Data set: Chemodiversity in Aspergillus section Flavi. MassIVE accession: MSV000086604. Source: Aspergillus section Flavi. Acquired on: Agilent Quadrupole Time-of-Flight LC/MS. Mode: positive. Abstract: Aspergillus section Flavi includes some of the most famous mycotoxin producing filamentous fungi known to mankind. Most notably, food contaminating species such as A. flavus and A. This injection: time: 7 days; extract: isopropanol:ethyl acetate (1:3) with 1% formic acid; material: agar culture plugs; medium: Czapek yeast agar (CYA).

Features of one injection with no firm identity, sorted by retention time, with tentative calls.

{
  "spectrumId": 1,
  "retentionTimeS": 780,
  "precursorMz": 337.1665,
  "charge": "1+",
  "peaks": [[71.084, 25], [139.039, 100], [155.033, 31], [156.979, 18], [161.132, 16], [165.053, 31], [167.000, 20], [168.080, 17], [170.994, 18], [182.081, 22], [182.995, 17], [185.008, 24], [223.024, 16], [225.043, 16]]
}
Small ions: 161.132 C12H17+, 71.084 C5H11+.

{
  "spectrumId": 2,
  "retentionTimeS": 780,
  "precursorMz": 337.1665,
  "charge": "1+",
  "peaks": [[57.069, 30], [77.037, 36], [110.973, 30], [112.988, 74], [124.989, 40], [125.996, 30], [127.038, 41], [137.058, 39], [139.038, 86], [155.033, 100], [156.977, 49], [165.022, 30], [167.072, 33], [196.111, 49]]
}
Small ions: 57.069 C4H9+.

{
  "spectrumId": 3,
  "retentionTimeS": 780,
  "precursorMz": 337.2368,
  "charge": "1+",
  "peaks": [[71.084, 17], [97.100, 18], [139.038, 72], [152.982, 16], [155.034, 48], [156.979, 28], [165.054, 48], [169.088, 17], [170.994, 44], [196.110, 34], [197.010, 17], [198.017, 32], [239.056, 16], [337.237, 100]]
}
The ion is C20H33O4+.

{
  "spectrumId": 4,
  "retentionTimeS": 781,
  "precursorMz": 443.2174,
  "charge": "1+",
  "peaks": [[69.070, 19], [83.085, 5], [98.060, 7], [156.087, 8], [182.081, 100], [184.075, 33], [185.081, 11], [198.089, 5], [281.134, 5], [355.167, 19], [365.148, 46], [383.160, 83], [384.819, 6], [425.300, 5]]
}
Small ions: 83.085 C6H11+, 69.070 C5H9+.

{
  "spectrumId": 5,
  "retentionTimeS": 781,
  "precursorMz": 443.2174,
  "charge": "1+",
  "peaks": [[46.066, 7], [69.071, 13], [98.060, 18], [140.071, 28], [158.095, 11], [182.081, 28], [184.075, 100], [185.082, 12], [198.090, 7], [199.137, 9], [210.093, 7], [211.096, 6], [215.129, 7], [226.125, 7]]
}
Small ions: 140.071 C7H10NO2+.

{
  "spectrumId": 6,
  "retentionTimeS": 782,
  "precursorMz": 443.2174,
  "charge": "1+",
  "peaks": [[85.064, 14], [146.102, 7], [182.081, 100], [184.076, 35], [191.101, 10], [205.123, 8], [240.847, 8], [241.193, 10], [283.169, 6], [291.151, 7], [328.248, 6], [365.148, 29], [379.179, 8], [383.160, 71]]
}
Tentative formulas, best first: C24H31N2O6+ 0.77. The first would be C24H30N2O6 as [M+H]+. Assuming C24H31N2O6+: fragment formulas: 383.160 C21H23N2O5+, 365.148 C21H21N2O4+, 283.169 C19H23O2+, 205.123 C13H17O2+, 191.101 C7H15N2O4+, 184.076 C12H10NO+, 182.081 C9H12NO3+, 85.064 C5H9O+.

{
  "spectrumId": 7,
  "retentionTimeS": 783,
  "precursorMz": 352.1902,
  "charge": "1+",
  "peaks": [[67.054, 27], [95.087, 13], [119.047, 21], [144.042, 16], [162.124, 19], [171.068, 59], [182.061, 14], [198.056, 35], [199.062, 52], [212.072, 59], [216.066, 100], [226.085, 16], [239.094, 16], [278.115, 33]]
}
Ion formula probably C22H26NO3+.
Annotated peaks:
- 67.054 C5H7+
- 171.068 C11H9NO+•
- 198.056 C12H8NO2+
- 199.062 C12H9NO2+•
- 216.066 C12H10NO3+
- 226.085 C14H12NO2+
- 239.094 C15H13NO2+•

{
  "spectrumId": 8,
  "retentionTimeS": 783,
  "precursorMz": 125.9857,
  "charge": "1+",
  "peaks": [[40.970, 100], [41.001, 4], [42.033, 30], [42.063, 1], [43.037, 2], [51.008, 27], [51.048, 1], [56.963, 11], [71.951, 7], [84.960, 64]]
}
Reads as inorganic or metal-containing ion.

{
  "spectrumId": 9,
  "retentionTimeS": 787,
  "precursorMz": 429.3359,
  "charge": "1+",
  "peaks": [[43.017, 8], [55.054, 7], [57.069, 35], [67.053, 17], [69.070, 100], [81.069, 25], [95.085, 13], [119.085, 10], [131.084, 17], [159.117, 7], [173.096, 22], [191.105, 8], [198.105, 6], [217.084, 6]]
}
[M+H]+ of C28H44O3; best candidate, uncertain: Ergosterol peroxide, CC(C)C(C)C=CC(C)C1CCC2C1(C)CCC1C23C=CC2(CC(O)CCC12C)OO3.
Possible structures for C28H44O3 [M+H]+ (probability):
- Ergosterol peroxide, CC(C)C(C)C=CC(C)C1CCC2C1(C)CCC1C23C=CC2(CC(O)CCC12C)OO3 0.63
- CC(C)C(C)C=CC(C)C1CCC2C3C4=CC5(CC(O)CCC5(C)C3CCC12C)OO4 0.05
- 3beta,5alpha-dihydroxyergosta-7,22-dien-6-one, CC(C)C(C)C=CC(C)C1CCC2C3=CC(=O)C4(O)CC(O)CCC4(C)C3CCC21C 0.05
- other 0.27
Annotated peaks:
- 43.017 C2H3O+
- 55.054 C4H7+
- 57.069 C4H9+
- 67.053 C5H7+
- 69.070 C5H9+
- 81.069 C6H9+
- 95.085 C7H11+
- 119.085 C9H11+
- 159.117 C12H15+
- 173.096 C12H13O+

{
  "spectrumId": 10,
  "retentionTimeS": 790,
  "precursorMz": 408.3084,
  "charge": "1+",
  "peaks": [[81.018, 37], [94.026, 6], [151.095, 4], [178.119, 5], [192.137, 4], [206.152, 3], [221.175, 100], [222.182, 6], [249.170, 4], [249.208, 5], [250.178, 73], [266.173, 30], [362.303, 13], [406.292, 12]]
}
Mass differences fit CH2O2 to 362.303. Tentative formulas, best first: C24H42NO4+ 0.86. The first would be C24H41NO4 as [M+H]+. Assuming C24H42NO4+: fragment formulas: 362.303 C23H40NO2+, 266.173 C15H24NO3+, 250.178 C15H24NO2+, 221.175 C11H25O4+, 151.095 C6H15O4+, 81.018 CH5O4+.

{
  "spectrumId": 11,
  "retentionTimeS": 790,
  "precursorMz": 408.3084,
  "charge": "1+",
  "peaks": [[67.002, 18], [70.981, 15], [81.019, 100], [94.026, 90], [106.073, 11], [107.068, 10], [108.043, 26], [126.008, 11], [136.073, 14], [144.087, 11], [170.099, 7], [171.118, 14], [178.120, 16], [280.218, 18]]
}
Tentative formulas, best first: C24H42NO4+ 0.14.

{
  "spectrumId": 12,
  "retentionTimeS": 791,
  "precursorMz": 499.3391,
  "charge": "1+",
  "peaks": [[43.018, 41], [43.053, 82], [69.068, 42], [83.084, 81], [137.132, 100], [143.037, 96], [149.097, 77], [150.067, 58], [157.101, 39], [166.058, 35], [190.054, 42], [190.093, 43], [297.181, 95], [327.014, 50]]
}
Ion formula probably C31H47O5+. This scan alone may not settle the call.

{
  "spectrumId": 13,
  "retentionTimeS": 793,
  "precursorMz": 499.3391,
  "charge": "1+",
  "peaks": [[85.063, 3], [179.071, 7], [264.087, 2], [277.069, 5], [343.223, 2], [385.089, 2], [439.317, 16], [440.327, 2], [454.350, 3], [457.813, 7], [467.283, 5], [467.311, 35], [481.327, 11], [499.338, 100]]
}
C29H48NaO5+; most likely C29H48O5 as [M+Na]+. No structure assigned.
Possible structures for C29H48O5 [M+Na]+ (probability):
- CCCC(C)C1OC1CC(C)C=CC=C(C)C1OC(=O)CC(O)CCC(C)(OC)CC=CC1C 0.30
- COC1C=C2C3(O)CCC(C(C)C=CC(C)C(C)C)C3(C)CCC2(O)C2(C)CCC(O)CC12O 0.06
- other 0.64
Annotated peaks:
- 179.071 C10H11O3+
- 343.223 C20H32NaO3+
- 439.317 C27H44NaO3+ (C2H4O2 lost)
- 467.311 C28H44NaO4+ (CH4O lost)
- 481.327 C29H46NaO4+ (H2O lost)
- 499.338 precursor

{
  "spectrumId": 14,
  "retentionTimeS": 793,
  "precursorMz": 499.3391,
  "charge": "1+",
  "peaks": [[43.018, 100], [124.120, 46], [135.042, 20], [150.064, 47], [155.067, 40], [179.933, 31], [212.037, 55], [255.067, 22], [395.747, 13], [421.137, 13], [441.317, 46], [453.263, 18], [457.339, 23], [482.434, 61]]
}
Ion formula probably C31H47O5+. This scan alone may not settle the call. Some main peaks are unassigned, so the spectrum may be mixed.

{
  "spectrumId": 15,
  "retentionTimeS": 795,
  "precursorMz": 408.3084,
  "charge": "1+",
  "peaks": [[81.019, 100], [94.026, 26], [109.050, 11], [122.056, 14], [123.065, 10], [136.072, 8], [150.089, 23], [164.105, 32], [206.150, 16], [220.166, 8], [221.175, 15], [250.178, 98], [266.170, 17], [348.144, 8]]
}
Tentative formulas, best first: C24H42NO4+ 0.40.

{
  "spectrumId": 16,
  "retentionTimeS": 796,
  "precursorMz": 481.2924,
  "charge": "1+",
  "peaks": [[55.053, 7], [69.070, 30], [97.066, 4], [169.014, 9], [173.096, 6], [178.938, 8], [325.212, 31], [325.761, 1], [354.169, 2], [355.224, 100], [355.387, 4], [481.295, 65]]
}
Tentative formulas, best first: C23H46O8P+ 0.57. The first would be C23H45O8P as [M+H]+. Assuming C23H46O8P+: fragments: 355.224 C16H36O6P+, 325.212 C15H34O5P+, 173.096 C12H13O+, 69.070 C5H9+, 55.053 C4H7+.

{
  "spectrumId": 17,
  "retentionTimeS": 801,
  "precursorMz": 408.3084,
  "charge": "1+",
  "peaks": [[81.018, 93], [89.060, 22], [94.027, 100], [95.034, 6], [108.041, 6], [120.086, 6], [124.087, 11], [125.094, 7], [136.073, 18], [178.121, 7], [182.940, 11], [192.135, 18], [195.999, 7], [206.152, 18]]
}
Small ions: 95.034 C3H3N4+, 89.060 C4H9O2+. Commonly read as 89.060 (polyethylene glycol unit), though other structures fit. Tentative formulas, best first: C24H42NO4+ 0.23.

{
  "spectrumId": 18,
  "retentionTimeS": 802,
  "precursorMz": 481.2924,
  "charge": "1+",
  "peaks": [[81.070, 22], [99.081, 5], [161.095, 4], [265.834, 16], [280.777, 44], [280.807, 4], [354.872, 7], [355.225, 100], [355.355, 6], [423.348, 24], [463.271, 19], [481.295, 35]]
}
C28H42NaO5+; most likely C28H42O5 as [M+Na]+. No structure assigned. This scan alone may not settle the call.
Possible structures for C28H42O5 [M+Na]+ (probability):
- Chaxine B, CC(C)C(C)C=CC(C)C1CCC2C(=CC(=O)OC3(C)CCC(O)CC3=O)C(=O)CCC21C 0.29
- other 0.71
Annotated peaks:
- 81.070 C6H9+
- 161.095 C11H13O+
- 481.295 precursor

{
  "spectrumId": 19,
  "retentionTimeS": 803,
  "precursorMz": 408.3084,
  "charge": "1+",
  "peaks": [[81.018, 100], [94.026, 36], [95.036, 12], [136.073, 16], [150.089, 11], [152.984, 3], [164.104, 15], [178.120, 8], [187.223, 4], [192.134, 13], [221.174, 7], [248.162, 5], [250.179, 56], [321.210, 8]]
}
Tentative formulas, best first: C24H42NO4+ 0.21.

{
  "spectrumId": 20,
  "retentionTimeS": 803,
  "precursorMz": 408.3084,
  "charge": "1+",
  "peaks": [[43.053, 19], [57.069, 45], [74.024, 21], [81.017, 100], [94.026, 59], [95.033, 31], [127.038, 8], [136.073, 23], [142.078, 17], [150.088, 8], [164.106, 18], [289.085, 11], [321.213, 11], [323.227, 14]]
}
Small ions: 74.024 C2H4NO2+, 57.069 C4H9+. Tentative formulas, best first: C24H42NO4+ 0.36.

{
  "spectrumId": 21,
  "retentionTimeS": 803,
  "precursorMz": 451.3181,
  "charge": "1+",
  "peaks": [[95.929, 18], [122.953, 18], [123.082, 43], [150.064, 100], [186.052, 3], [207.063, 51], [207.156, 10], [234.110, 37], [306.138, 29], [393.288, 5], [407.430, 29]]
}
The ion is C28H44NaO3+. This ion alone may not settle the call. Some main peaks are unassigned, so the spectrum may be mixed.

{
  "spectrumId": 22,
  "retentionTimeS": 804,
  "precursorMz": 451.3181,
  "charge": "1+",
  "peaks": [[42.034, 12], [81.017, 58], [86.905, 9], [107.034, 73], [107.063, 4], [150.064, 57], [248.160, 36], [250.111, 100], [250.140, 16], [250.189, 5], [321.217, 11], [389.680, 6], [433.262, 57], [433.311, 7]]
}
The ion is C28H44NaO3+. This ion alone may not settle the call. Some main peaks are unassigned, so the spectrum may be mixed.

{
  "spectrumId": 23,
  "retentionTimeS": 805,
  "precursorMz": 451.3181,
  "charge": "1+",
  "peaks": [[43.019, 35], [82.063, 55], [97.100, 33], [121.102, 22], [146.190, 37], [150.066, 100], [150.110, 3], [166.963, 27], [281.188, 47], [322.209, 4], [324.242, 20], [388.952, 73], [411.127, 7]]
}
The ion is C28H44NaO3+. This ion alone may not settle the call.

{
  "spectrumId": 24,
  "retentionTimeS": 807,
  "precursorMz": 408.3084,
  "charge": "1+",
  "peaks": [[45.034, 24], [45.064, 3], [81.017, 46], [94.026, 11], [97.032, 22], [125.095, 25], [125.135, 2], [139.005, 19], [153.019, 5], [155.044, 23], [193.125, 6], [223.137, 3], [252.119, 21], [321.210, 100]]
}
Small ions: 155.044 C6H7N2O3+, 45.034 C2H5O+.

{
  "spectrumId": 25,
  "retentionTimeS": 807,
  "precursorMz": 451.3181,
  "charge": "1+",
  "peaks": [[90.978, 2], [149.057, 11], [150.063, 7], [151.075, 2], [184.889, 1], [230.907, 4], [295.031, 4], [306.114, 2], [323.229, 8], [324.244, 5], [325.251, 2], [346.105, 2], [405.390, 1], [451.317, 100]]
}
Ion formula probably C28H44NaO3+. This ion alone may not settle the call.

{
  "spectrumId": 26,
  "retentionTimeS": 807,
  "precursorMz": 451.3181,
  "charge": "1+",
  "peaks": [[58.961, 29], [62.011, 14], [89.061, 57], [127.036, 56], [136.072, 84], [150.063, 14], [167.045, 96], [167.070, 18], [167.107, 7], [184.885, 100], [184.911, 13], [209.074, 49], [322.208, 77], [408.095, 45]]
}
Ion formula probably C28H44NaO3+. This ion alone may not settle the call. Some main peaks are unassigned, so the spectrum may be mixed.

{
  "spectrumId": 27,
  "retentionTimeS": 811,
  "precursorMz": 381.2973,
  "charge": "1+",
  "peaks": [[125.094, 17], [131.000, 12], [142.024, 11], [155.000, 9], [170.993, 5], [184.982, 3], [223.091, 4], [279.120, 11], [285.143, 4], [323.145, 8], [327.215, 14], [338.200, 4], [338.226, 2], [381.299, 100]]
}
The ion is C21H42NaO4+. This ion alone may not settle the call.

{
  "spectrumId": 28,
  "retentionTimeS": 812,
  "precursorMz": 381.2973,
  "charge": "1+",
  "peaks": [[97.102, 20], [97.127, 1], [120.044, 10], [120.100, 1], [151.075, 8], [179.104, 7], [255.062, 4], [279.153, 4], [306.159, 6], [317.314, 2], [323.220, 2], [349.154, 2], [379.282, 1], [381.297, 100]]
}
The ion is C21H42NaO4+. This ion alone may not settle the call.

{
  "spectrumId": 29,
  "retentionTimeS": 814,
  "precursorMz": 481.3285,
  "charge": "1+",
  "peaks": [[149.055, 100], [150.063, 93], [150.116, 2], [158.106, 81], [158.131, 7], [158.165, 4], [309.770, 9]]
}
Ion formula probably C29H46NaO4+. This ion alone may not settle the call. Some main peaks are unassigned, so the spectrum may be mixed.
